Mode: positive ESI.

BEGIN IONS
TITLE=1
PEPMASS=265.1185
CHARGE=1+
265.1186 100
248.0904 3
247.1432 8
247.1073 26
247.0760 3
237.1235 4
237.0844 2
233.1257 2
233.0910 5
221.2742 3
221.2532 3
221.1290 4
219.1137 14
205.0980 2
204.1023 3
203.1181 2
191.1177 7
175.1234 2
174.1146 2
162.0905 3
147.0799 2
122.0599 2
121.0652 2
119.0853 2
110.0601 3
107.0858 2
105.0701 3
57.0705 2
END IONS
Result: Composition C13H17N2O4+; not identified further. RT 81 s.

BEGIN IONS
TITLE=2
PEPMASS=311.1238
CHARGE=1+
311.1229 100 precursor
294.0959 12
293.1524 14
293.1131 49 C14H17N2O5+ (H2O lost)
293.0785 12
279.0976 16 C13H15N2O5+ (CH4O lost)
267.1333 11
266.1019 12
265.1179 18
261.0868 7
251.1018 14
249.1247 8 C13H17N2O3+ (CH2O3 lost)
248.0914 17
247.1065 18
233.0923 9 C12H13N2O3+ (C2H6O3 lost)
232.0948 8
220.8102 18
220.0967 12 C12H14NO3+ (C2H5NO3 lost)
219.1117 8
219.0780 8 C11H11N2O3+ (C3H8O3 lost)
204.1014 16
190.0868 8 C11H12NO2+
175.0754 14 C11H11O2+
159.0808 8 C11H11O+
152.0708 8 C8H10NO2+
121.0648 10 C8H9O+
119.0857 7 C9H11+
74.0970 20 C4H12N+
END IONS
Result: C14H19N2O6+; most likely C14H18N2O6 as [M+H]+. No structure assigned. Estimated probability 0.84. RT 82 s.

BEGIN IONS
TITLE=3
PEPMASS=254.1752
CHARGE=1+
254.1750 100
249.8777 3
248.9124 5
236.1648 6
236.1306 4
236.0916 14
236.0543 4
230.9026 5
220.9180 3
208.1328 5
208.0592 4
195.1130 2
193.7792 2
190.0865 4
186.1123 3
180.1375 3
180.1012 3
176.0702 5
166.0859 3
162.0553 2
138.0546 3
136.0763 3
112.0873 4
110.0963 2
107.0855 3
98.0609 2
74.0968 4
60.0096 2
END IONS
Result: Best ion formula, uncertain: C14H24NO3+. RT 82 s.

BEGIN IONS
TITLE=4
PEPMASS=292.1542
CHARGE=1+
292.1544 100 precursor
274.1790 3
274.1432 5
274.1108 5
247.1466 2
246.1492 2 C15H20NO2+ (CH2O2 lost)
246.1120 2
232.1333 2 C14H18NO2+ (C2H4O2 lost)
228.1383 2 C15H18NO+ (CH2O2 + H2O lost)
218.1168 2
204.1010 2
200.1086 2 C13H14NO+ (C3H8O3 lost)
188.1429 1
186.1277 2 C13H16N+
119.0851 2 C9H11+
110.0964 2 C7H12N+
96.0809 4 C6H10N+
84.0450 2 C4H6NO+
74.0967 3 C4H12N+
57.0342 2 C3H5O+
END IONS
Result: Composition C16H22NO4+; not identified further. Estimated probability 0.98. RT 83 s.
Chance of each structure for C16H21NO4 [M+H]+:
O=C1CC2CC3C(=O)C4(O)N5CCCC13C4(C2)C(O)CC5 (31%)
O=C1CC2=C(CCCN3CCC4=CCC(O)C(O)C423)CO1 (in silico) (3%)
CC1CC2CC(=O)OC3(C1)N1CCCC23C(=O)C2OC2C1 (in silico) (3%)
other (63%)

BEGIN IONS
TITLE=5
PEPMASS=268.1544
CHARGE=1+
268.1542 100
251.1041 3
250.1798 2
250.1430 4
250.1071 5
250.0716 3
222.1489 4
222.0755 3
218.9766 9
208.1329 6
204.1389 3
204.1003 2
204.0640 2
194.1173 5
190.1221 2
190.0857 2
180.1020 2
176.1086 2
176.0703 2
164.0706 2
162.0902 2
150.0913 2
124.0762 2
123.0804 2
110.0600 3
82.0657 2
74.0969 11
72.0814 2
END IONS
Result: Composition C14H22NO4+; not identified further. RT 85 s.

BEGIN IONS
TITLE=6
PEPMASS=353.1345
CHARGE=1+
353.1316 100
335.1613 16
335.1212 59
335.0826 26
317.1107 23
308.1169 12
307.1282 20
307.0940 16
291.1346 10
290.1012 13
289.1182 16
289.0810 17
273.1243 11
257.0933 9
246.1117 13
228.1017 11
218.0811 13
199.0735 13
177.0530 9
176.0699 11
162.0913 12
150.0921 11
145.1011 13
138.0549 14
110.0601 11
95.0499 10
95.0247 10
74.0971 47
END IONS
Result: Losses from the precursor: C2H6O to 307.0940, CH2O2 + H2O to 289.1182. By mass alone: 150.0921 C9H12NO+, 110.0601 C6H8NO+, 95.0499 C6H7O+, 95.0247 C4H3N2O+, 74.0971 C4H12N+. No formula scored well. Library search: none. RT 85 s.

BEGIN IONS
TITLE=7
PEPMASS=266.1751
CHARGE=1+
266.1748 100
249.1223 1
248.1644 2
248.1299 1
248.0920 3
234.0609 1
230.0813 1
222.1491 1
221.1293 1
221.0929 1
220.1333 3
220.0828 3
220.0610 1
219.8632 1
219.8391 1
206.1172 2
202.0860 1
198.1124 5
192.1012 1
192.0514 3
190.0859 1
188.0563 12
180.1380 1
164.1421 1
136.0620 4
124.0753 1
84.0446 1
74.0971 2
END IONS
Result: Composition C15H24NO3+; not identified further. This scan alone may not settle the call. RT 85 s.

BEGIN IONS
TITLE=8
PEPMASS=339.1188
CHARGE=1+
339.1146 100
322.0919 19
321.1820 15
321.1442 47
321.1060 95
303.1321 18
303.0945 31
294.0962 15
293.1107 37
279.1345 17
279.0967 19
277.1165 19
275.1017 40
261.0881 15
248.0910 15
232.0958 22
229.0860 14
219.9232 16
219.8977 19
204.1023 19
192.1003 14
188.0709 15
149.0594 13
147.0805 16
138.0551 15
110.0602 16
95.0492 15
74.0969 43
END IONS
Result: Best ion formula, uncertain: C15H19N2O7+. RT 85 s.

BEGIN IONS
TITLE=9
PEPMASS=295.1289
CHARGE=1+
295.1295 100 precursor
278.1028 7 C14H16NO5+ (NH3 lost)
277.1555 8
277.1187 44 C14H17N2O4+ (H2O lost)
277.0822 11
259.1087 7 C14H15N2O3+ (2 H2O lost)
251.1380 6
250.1055 6
249.1241 11 C13H17N2O3+ (CH2O2 lost)
249.0883 6 C12H13N2O4+ (C2H6O lost)
245.0928 9 C13H13N2O3+ (CH6O2 lost)
235.1078 6 C12H15N2O3+ (C2H4O2 lost)
233.1278 7
232.0961 6
231.1129 9 C13H15N2O2+ (CH2O2 + H2O lost)
221.0941 5
217.0980 4 C12H13N2O2+ (C2H6O3 lost)
206.1190 5 C12H16NO2+ (C2H3NO3 lost)
205.0983 4 C11H13N2O2+ (C3H6O3 lost)
191.0827 4 C10H11N2O2+
162.0913 6 C10H12NO+
160.0758 5 C10H10NO+
151.0871 4 C8H11N2O+
147.0806 5 C10H11O+
133.0654 7 C9H9O+
112.0770 5 C6H10NO+
110.0604 5 C6H8NO+
74.0970 4 C4H12N+
END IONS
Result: C14H19N2O5+; most likely C14H18N2O5 as [M+H]+. No structure assigned. Estimated probability 0.81. RT 85 s.

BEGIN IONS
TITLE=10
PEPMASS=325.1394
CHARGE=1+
325.1388 100 precursor
307.1292 39 C15H19N2O5+ (H2O lost)
307.0911 19
289.1163 9
289.0821 10
281.1123 10
280.1178 9 C14H18NO5+ (CH3NO lost)
279.1321 8
279.0983 11 C13H15N2O5+ (C2H6O lost)
265.0816 7
264.0883 8 C13H14NO5+ (C2H7NO lost)
263.1026 19 C13H15N2O4+ (C2H6O2 lost)
262.1067 8
261.1218 7
236.0916 7 C12H14NO4+ (C3H7NO2 lost)
218.0809 8 C12H12NO3+
208.0961 6
190.0862 19 C11H12NO2+
176.0709 8 C10H10NO2+
175.0755 8 C11H11O2+
168.0653 7 C8H10NO3+
162.0912 8 C10H12NO+
140.0709 8 C7H10NO2+
134.0601 8 C8H8NO+
124.0759 8 C7H10NO+
122.0600 7 C7H8NO+
110.0603 8 C6H8NO+
74.0970 16 C4H12N+
END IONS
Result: Best ion formula, uncertain: C15H21N2O6+. Estimated probability 0.78. RT 87 s.

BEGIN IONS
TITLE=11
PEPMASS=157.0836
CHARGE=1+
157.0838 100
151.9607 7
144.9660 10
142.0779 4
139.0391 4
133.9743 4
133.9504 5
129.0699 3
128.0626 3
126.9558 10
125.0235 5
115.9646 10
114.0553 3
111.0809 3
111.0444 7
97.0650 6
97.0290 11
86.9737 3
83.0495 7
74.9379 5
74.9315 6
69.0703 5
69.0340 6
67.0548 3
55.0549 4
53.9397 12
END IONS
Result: By mass alone: 114.0553 C5H8NO2+, 111.0444 C6H7O2+, 97.0290 C5H5O2+, 83.0495 C5H7O+. No formula scored well. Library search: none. RT 87 s.

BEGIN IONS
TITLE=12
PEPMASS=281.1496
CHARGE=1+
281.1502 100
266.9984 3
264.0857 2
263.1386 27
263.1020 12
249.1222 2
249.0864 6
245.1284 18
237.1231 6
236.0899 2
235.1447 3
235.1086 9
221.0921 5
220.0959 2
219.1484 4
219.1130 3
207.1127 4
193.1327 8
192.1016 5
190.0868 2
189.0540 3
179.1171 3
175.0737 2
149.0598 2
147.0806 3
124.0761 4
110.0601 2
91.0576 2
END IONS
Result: Composition C14H21N2O4+; not identified further. RT 87 s.

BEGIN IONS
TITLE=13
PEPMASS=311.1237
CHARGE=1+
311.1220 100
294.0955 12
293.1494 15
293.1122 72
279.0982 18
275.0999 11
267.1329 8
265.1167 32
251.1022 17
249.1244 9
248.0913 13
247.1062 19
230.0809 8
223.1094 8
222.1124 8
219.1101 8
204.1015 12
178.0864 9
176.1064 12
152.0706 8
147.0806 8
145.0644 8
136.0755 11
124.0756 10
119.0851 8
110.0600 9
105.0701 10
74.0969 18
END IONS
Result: Losses from the precursor: CH4O to 279.0982, C2H4O2 to 251.1022. By mass alone: 147.0806 C10H11O+, 124.0756 C7H10NO+, 110.0600 C6H8NO+, 105.0701 C8H9+, 74.0969 C4H12N+. No formula scored well. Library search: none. RT 87 s.

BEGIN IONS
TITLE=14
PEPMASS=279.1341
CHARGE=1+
279.1345 100 precursor
262.1068 2
261.1570 2
261.1232 13 C14H17N2O3+ (H2O lost)
261.0864 6
247.1097 3
243.1134 2 C14H15N2O2+ (2 H2O lost)
235.1452 2 C13H19N2O2+ (CO2 lost)
235.1081 2 C12H15N2O3+ (C2H4O lost)
234.1112 2
234.0767 2 C12H12NO4+ (C2H7N lost)
233.1271 4
233.0915 3
229.0969 2 C13H13N2O2+ (CH6O2 lost)
221.7651 3
219.1129 2 C12H15N2O2+ (C2H4O2 lost)
219.0775 2 C11H11N2O3+ (C3H8O lost)
217.1329 2
217.1002 2
216.1016 3 C13H14NO2+ (CH5NO2 lost)
201.1023 2 C12H13N2O+ (C2H6O3 lost)
190.0868 2 C11H12NO2+ (C3H7NO2 lost)
188.0687 2
148.0759 2 C9H10NO+
145.0651 2 C10H9O+
119.0853 2 C9H11+
107.0852 2 C8H11+
105.0706 2 C8H9+
END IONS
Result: Best ion formula, uncertain: C14H19N2O4+. Estimated probability 0.60. RT 88 s.

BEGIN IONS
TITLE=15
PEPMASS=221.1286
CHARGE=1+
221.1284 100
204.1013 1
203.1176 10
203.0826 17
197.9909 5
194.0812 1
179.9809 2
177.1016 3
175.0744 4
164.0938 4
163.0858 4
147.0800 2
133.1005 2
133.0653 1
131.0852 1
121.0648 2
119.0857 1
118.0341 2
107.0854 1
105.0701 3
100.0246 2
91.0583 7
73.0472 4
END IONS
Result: Best ion formula, uncertain: C12H17N2O2+. RT 88 s.

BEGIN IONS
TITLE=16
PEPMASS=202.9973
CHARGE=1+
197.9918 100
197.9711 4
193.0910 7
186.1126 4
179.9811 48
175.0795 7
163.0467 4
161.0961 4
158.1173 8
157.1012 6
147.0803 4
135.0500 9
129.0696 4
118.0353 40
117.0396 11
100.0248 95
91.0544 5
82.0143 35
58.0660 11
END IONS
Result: Probably not a sample metabolite as such: magnesium adduct ion, MgC4H7N2O4S+. Estimated probability 0.50. RT 89 s.

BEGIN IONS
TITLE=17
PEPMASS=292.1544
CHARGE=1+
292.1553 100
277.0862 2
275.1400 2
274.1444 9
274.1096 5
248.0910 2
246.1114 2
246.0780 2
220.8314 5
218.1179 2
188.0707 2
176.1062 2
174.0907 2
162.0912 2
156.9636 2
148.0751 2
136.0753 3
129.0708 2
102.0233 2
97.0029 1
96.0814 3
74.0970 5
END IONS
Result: C16H22NO4+; most likely C16H21NO4 as [M+H]+. No structure assigned. RT 89 s.

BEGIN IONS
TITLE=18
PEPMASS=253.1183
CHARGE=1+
253.1187 100 precursor
247.8808 5
236.0914 5
235.1437 7
235.1103 30
235.0714 6
229.9120 6
221.0919 25 C11H13N2O3+ (CH4O lost)
211.9017 5
211.1097 5
208.0975 10 C11H14NO3+ (CH3NO lost)
207.1134 12 C11H15N2O2+ (CH2O2 lost)
203.0821 11 C11H11N2O2+ (CH6O2 lost)
194.0817 5 C10H12NO3+ (C2H5NO lost)
193.0981 12 C10H13N2O2+ (C2H4O2 lost)
193.0614 10 C9H9N2O3+ (C3H8O lost)
191.0860 4
190.0867 7 C11H12NO2+ (CH5NO2 lost)
180.1019 7 C10H14NO2+ (C2H3NO2 lost)
175.0878 7 C10H11N2O+ (C2H6O3 lost)
175.0504 4 C9H7N2O2+ (C3H10O2 lost)
164.1068 4 C10H14NO+ (C2H3NO3 lost)
164.0706 6 C9H10NO2+ (C3H7NO2 lost)
138.0907 5
121.1006 4 C9H13+
119.0858 5 C9H11+
110.0606 5 C6H8NO+
84.0810 4 C5H10N+
END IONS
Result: C12H17N2O4+; most likely C12H16N2O4 as [M+H]+. No structure assigned. Estimated probability 0.77. RT 89 s.

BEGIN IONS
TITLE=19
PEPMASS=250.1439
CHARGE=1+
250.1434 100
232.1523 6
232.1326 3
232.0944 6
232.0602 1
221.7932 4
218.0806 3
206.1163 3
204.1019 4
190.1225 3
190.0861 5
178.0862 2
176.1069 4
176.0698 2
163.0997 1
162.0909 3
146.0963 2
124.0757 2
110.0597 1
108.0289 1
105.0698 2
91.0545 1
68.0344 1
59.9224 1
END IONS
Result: Best ion formula, uncertain: C14H20NO3+. RT 90 s.

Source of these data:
Source given for the study: environmental samples
MS platform: Q Exactive
Preparation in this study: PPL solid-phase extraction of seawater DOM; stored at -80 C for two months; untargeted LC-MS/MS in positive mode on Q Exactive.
Run details: material: seawater dissolved organic matter (PPL extract); setting: CTD cast seawater; method: LC-MS/MS positive mode, Q Exactive
Study: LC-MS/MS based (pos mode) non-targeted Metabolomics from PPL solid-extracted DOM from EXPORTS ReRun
